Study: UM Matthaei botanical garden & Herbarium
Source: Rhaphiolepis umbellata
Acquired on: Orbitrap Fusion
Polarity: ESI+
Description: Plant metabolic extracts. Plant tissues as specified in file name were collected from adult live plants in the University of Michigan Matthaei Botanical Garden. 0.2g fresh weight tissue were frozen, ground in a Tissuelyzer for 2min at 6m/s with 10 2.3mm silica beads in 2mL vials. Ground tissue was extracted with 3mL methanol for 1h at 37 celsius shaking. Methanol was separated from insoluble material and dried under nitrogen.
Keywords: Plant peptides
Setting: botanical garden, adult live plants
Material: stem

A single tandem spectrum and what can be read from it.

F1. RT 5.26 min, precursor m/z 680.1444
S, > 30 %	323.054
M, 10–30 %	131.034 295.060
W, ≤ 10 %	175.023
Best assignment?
Formula candidates: C29H30NO18+ (92% of fragment height). Under C29H30NO18+: fragments: 323.054 C18H11O6+, 295.060 C17H11O5+, 131.034 C5H7O4+.
